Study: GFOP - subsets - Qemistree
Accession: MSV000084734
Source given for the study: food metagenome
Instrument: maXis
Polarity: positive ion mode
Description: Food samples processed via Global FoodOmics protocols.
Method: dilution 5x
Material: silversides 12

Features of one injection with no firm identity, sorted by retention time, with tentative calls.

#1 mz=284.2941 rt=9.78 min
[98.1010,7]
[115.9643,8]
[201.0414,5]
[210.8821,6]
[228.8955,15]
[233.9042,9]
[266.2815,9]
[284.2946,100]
Ion formula probably C18H38NO+.

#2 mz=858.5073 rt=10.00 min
[120.9655,12]
[146.9838,4]
[164.0075,14] <C2H8NNaO4P+>
[184.0732,100]
[185.0788,11]
[186.0800,4]
[487.2307,5]
[695.4938,5]
[717.4863,35]
[718.4887,17]
[815.4637,10] <C47H69NaO8P+ (C2H5N lost)>
[816.4688,11] <C47H70NaO8P+•>
[856.5824,4]
[858.5065,27] <precursor>
Ion formula probably C49H74NNaO8P+. Another ion of the same compound would help confirm this. Confidence 0.79.

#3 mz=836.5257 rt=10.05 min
[117.0712,1]
[119.0891,2]
[125.0006,1]
[184.0733,100] <C5H15NO4P+>
[185.0750,7]
[354.2802,1]
[385.2732,4]
[651.5388,3]
[652.5343,2]
[653.5574,2]
[695.5033,27] <C47H67O4+>
[696.5076,15]
[697.5052,3]
[834.6021,12]
Ion formula probably C49H75NO8P+. Likely class: Glycerophospholipids. Confidence 0.59.
